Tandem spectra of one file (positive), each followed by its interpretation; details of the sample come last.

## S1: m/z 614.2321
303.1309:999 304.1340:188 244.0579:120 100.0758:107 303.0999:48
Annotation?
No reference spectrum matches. Formula candidates: C28H37N3NaO11+ (score 0.13, explains 93%). tR 37 s.

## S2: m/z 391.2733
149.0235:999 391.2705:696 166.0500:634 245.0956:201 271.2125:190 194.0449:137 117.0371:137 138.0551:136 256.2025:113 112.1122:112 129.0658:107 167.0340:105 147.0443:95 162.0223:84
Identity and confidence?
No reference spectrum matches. Formula candidates: C18H39N4O3S+ (score 0.13, explains 78%). By mass alone: 138.0551 C7H8NO2+, 129.0658 C5H9N2O2+, 112.1122 C7H14N+. tR 53 s.

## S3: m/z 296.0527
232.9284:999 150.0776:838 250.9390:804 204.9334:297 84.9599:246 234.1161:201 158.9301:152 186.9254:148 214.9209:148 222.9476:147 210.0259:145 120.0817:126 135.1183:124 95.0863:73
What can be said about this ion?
Best ion formula, uncertain: C11H15KNO6+. This ion alone may not settle the call. Some main peaks are unassigned, so the spectrum may be mixed. tR 99 s.

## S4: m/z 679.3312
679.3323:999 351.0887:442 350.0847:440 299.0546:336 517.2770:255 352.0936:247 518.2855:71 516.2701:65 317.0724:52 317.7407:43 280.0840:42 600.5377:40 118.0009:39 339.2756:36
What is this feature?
Best ion formula, uncertain: C34H48N4NaO9+. This ion alone may not settle the call. tR 99 s.
Assigned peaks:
  679.3323 precursor
  350.0847 C14H17NNaO8+
  280.0840 C17H11N3Na+
  118.0009 C3HN3NaO+

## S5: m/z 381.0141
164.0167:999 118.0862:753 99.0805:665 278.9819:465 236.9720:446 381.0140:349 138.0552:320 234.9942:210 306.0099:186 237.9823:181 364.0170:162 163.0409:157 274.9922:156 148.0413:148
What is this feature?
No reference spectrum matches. No confident formula. By mass alone: 138.0552 C7H8NO2+, 118.0862 C5H12NO2+. tR 100 s.

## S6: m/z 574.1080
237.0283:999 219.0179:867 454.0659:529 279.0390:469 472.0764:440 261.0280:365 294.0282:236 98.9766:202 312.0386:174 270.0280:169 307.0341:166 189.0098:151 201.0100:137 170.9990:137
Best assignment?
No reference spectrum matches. Formula candidates: C19H30NO15P2+ (score 0.09, explains 100%). tR 109 s.

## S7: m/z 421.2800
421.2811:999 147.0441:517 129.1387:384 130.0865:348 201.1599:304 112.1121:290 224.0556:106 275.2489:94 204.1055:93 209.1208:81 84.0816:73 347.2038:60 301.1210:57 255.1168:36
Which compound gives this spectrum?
Ion C22H37N4O4+, likely [M+H]+ of C22H36N4O4; structure open. tR 110 s.
Assigned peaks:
  421.2811 precursor
  275.2489 C18H31N2+
  209.1208 C15H15N+•
  201.1599 C10H21N2O2+
  147.0441 C9H7O2+
  130.0865 C6H12NO2+
  129.1387 C7H17N2+
  112.1121 C7H14N+
  84.0816 C5H10N+

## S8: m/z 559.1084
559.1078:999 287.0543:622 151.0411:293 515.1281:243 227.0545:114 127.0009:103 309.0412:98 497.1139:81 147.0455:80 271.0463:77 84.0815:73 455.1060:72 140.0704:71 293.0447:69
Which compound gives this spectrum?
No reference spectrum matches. No confident formula. By mass alone: 84.0815 C5H10N+. tR 139 s.

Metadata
Species: Zea mays with Bacillus subtilis
MS platform: Q-Exactive
Preparation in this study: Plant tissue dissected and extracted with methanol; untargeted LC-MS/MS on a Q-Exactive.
Material: corn plant tissue
Treatment: Bacillus subtilis inoculation
Extract: methanol
Dataset: Corn-Bacillus Interaction V
